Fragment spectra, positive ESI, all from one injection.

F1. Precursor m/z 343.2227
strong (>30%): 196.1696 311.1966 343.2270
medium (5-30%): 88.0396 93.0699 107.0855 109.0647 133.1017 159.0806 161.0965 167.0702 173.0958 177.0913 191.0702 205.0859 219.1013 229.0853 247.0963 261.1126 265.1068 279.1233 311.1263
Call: Losses from the precursor: CH4O to 311.1966. Ion formula probably C17H31N2O5+. Another ion of the same compound would help confirm this. (p = 0.79). RT 4.3 min.

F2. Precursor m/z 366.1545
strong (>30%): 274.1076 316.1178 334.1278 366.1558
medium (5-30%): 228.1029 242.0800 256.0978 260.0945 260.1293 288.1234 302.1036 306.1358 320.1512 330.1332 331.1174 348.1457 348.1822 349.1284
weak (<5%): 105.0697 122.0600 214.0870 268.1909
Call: Losses from the precursor: NH3 to 349.1284, CH4O to 334.1278, 2 H2O to 330.1332. Ion C18H24NO7+, likely [M+H]+ of C18H23NO7; structure open. (p = 0.88). RT 4.3 min.

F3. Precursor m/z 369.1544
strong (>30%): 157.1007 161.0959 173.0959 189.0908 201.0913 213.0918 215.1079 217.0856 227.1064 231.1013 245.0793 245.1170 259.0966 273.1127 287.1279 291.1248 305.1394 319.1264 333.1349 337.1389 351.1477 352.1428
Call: Losses from the precursor: CH2O2 + H2O to 305.1394, C6H12O6 to 189.0908. Ion C18H25O8+, likely [M+H]+ of C18H24O8; structure open. (p = 0.82). RT 4.3 min.

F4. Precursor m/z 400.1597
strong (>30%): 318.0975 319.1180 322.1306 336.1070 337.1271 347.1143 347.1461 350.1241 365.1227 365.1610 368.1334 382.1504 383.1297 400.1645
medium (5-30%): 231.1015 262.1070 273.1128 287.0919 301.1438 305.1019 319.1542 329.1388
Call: Losses from the precursor: H2O to 382.1504, CH4O to 368.1334, H2O + NH3 to 365.1227. Ion formula probably C18H26NO9+. (p = 0.81). RT 4.3 min.

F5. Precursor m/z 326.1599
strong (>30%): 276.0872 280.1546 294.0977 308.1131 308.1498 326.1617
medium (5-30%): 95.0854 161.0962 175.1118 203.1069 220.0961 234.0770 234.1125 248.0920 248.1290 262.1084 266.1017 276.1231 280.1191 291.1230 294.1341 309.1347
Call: Losses from the precursor: NH3 to 309.1347, H2O to 308.1498, CH4O to 294.1341, CH2O2 to 280.1546. Ion C16H24NO6+, likely [M+H]+ of C16H23NO6; structure open. (p = 0.88). RT 4.4 min.

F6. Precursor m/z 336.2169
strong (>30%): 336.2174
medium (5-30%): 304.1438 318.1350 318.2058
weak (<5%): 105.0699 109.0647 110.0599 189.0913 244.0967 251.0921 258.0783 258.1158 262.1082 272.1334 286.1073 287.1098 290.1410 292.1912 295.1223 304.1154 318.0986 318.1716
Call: Losses from the precursor: H2O to 318.2058. The ion is C19H30NO4+. A better scan would help confirm this. RT 4.5 min.

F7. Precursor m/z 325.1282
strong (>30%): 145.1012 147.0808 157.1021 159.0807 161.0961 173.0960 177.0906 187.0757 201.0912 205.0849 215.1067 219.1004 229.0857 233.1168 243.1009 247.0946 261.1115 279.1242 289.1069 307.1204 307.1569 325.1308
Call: Losses from the precursor: 2 H2O to 289.1069, CH2O2 + H2O to 261.1115. Ion C16H21O7+, likely [M+H]+ of C16H20O7; structure open. (p = 0.80). RT 4.5 min.

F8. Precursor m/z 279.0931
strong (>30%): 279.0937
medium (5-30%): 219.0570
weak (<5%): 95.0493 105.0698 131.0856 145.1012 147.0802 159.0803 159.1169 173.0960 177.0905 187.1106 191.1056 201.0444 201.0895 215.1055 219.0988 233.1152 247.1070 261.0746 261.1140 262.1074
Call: The ion is C18H16OP+. A better scan would help confirm this. RT 4.6 min.

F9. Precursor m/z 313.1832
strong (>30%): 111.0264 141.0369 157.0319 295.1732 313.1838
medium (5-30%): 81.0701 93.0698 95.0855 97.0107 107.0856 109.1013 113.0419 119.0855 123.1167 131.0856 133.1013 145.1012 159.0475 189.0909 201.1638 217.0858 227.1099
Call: Losses from the precursor: H2O to 295.1732. Ion formula probably C17H29O3S+. A better scan would help confirm this. (p = 0.83). RT 4.6 min.

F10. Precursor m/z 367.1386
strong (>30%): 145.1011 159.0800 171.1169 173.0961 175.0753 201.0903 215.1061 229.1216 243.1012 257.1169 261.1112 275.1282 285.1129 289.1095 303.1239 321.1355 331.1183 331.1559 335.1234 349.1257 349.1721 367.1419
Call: Losses from the precursor: 2 H2O to 331.1183, CH2O2 + H2O to 303.1239. Ion C18H23O8+, likely [M+H]+ of C18H22O8; structure open. (p = 0.85). RT 4.6 min.

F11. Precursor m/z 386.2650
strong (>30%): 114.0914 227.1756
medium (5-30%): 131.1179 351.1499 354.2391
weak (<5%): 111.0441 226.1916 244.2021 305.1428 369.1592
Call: Losses from the precursor: CH4O to 354.2391. Ion C19H36N3O5+, likely [M+H]+ of C19H35N3O5; structure open. (p = 0.87). RT 4.6 min.

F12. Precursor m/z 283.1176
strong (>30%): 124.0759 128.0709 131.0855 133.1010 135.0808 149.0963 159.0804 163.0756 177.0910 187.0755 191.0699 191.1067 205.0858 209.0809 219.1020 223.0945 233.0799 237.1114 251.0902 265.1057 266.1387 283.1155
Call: Losses from the precursor: CH2O2 to 237.1114, CH2O2 + H2O to 219.1020. Ion C14H19O6+, likely [M+H]+ of C14H18O6; structure open. (p = 0.86). RT 4.7 min.

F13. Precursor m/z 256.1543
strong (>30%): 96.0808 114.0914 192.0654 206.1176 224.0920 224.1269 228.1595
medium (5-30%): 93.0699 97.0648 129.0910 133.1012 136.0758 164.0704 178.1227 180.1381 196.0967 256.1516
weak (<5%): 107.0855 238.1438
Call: Losses from the precursor: CO to 228.1595. Ion formula probably C13H22NO4+. (p = 0.78). RT 4.7 min.

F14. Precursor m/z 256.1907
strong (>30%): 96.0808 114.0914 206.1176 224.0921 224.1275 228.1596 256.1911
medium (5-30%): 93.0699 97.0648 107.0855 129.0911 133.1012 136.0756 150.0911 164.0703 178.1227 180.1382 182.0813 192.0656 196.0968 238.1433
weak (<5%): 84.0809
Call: Losses from the precursor: C2H4 to 228.1596. Ion formula probably C14H26NO3+. A better scan would help confirm this. (p = 0.80). RT 4.8 min.

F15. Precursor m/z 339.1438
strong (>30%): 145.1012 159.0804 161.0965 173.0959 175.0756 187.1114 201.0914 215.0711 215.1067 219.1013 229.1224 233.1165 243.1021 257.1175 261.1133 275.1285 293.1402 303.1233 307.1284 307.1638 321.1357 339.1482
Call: Losses from the precursor: 2 H2O to 303.1233, CH2O2 + H2O to 275.1285, C6H12O6 to 159.0804. Ion C17H23O7+, likely [M+H]+ of C17H22O7; structure open. (p = 0.93). RT 4.8 min.

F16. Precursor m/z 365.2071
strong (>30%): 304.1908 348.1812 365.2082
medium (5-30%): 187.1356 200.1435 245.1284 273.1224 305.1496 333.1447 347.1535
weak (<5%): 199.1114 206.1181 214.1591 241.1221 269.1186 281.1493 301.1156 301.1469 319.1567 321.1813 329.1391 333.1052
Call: Losses from the precursor: NH3 to 348.1812. The ion is C19H29N2O5+. A better scan would help confirm this. (p = 0.96). RT 4.9 min.

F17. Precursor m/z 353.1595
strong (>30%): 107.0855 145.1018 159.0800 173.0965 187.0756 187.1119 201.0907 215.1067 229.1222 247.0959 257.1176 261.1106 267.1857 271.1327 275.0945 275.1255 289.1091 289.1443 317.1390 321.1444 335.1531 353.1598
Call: Losses from the precursor: 2 H2O to 317.1390, CH2O2 + H2O to 289.1443, C6H12O6 to 173.0965. Ion C18H25O7+, likely [M+H]+ of C18H24O7; structure open. (p = 0.91). RT 4.9 min.

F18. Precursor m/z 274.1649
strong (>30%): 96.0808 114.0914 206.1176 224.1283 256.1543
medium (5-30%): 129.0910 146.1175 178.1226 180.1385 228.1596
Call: Losses from the precursor: H2O to 256.1543, CH2O2 to 228.1596. Tentatively 6-[(6-methoxy-6-oxohexyl)amino]-6-oxohexanoic acid, COC(=O)CCCCCNC(=O)CCCCC(=O)O (C13H23NO5, [M+H]+). Likely class: Fatty Acyls. (p = 0.67). RT 4.9 min.
Candidates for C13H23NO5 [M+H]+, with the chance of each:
6-[(6-methoxy-6-oxohexyl)amino]-6-oxohexanoic acid, COC(=O)CCCCCNC(=O)CCCCC(=O)O 67%
other 33%

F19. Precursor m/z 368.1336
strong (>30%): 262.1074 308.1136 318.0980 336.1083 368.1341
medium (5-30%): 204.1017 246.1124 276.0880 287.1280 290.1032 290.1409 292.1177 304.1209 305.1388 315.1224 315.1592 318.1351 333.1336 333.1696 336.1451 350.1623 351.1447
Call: Losses from the precursor: CH4O to 336.1083, C2H4O2 to 308.1136. Ion C17H22NO8+, likely [M+H]+ of C17H21NO8; structure open. (p = 0.86). RT 5.1 min.

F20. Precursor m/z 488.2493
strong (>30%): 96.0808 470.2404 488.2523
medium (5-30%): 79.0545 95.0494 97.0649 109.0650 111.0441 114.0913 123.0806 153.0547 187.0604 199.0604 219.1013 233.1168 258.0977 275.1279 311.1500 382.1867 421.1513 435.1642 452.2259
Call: Fragments with one fitting formula: 97.0649 C6H9O+, 96.0808 C6H10N+, 95.0494 C6H7O+. No confident formula. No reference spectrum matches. RT 5.2 min.

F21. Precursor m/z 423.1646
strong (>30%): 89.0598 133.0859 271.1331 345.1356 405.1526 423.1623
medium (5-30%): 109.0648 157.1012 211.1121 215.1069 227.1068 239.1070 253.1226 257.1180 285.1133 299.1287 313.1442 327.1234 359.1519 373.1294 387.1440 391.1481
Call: Losses from the precursor: 2 H2O to 387.1440. Fragments with one fitting formula: 157.1012 C12H13+, 133.0859 C6H13O3+, 89.0598 C4H9O2+. Often a marker: 133.0859 (polyethylene glycol unit), 89.0598 (polyethylene glycol unit); isomers are possible. No confident formula. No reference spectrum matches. RT 5.2 min.

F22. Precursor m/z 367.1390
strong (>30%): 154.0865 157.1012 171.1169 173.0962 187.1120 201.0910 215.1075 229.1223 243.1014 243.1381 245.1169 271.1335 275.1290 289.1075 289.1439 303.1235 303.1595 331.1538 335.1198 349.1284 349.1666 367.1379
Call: Losses from the precursor: H2O to 349.1284, CH2O2 + H2O to 303.1235. Ion formula probably C18H23O8+. (p = 0.80). RT 5.3 min.

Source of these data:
Source given for the study: environmental samples
MS platform: Q Exactive
Study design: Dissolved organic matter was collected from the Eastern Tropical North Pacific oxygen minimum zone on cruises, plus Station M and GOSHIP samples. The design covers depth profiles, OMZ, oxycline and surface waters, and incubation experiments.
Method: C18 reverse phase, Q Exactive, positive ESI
Extract: solid phase extraction (PPL), methanol
Material: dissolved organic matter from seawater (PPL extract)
Project: Lab ETNP 2017 and 2018
Repository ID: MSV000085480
